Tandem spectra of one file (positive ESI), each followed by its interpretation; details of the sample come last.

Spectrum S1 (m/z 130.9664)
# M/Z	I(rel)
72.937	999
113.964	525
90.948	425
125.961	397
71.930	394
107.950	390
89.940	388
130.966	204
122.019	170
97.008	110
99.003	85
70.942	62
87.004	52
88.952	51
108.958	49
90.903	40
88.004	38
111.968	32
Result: Likely inorganic or metal-containing ion. Eluted at 0.1 min.

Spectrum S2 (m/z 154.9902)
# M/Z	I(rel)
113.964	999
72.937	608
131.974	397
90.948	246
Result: Likely inorganic or metal-containing ion. Eluted at 0.1 min.

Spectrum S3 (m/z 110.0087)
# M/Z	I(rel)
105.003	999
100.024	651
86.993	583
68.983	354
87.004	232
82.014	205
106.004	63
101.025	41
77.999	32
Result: Probably not a sample metabolite as such: magnesium adduct ion, MgC3H4NO2+. Eluted at 0.2 min.

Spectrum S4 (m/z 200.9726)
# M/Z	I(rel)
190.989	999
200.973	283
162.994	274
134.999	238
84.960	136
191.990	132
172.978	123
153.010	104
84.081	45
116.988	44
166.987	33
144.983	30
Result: Probably not a sample metabolite as such: calcium adduct ion, CaC8H3NO3+. Eluted at 0.2 min.

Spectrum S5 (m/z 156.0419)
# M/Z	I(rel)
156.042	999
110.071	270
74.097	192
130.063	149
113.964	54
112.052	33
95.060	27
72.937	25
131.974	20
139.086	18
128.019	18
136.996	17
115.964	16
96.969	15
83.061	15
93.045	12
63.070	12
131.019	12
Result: Likely inorganic or metal-containing ion. A better scan would help confirm this. Eluted at 0.2 min.

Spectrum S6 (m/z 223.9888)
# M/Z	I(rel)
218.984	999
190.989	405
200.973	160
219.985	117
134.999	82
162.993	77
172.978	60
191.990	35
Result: Likely metal adduct ion. Eluted at 0.2 min.

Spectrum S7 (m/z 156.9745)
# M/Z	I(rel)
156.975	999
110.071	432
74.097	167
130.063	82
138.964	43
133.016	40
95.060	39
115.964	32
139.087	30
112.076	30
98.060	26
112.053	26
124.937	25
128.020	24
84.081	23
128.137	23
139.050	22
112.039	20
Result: Tentative composition C3H2NaO6+. Possibly formed in the source. Eluted at 0.2 min.

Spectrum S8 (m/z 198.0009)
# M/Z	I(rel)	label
179.991	999	C5H3NNaO5+ (H2O lost)
198.001	404	C5H5NNaO6+ (precursor)
156.975	240	C3H2NaO6+ (C2H3N lost)
84.960	197
174.985	164
192.985	82
170.990	78	C4H4NaO6+ (HCN lost)
138.052	51
180.992	48
84.081	41
138.964	37
161.980	37
114.893	31
189.001	31
179.090	30
Result: Ion C5H5NNaO6+, likely [M+Na]+ of C5H5NO6; structure open. Eluted at 0.2 min.
Chance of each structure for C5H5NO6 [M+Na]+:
  N=C(C(=O)O)C(C(=O)O)C(=O)O (in silico): 11%
  O=C1NC(=O)C(O)(O)C(O)=C1O (in silico): 4%
  none of these: 85%

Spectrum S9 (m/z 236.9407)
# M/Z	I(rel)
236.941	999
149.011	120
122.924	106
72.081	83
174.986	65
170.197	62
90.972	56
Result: Likely inorganic or metal-containing ion. A better scan would help confirm this. Eluted at 0.2 min.

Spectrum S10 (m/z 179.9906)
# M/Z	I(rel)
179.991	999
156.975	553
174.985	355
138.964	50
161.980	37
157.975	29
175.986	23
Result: Likely inorganic or metal-containing ion. Eluted at 0.3 min.

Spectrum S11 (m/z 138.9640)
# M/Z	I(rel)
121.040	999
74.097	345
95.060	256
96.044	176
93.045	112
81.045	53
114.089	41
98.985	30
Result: No annotation. Eluted at 0.3 min.

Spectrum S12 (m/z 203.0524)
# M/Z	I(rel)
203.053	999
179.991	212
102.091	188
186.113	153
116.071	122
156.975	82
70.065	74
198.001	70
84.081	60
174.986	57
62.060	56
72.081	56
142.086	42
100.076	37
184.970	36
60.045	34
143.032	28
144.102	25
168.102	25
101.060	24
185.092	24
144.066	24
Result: Mass differences fit C2H4O2 to 143.032. By mass alone: 101.060 C5H9O2+. Eluted at 0.3 min.

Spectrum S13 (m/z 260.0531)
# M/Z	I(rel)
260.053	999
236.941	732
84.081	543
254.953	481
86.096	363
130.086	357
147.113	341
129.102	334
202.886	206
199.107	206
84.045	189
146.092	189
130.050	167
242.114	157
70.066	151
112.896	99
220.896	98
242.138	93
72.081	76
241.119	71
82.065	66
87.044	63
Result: Tentative composition C8H15KNO6+. Another ion of the same compound would help confirm this. Eluted at 0.3 min.

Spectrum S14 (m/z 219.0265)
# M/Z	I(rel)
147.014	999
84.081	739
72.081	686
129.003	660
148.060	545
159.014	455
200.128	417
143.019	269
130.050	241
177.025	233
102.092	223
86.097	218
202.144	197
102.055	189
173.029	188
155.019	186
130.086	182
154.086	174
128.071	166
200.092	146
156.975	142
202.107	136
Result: By mass alone: 130.050 C5H8NO3+, 102.055 C4H8NO2+. Eluted at 0.3 min.

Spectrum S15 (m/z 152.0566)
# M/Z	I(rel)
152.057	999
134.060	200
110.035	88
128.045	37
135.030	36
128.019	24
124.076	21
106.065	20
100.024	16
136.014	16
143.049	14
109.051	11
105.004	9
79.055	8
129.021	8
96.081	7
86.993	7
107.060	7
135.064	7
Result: Composition C5H6N5O+; not identified further. Eluted at 0.3 min.

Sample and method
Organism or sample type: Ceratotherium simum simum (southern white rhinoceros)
Instrument: Q Exactive
Setting: zoo
Latitude and longitude as deposited: 32.88 N, 117.23 W
Material: feces
Method: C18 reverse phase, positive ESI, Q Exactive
Sex: female
Health: healthy
Extract: methanol-water (1:1)
Project: SD Zoo - Rhino fecal samples 2019
MassIVE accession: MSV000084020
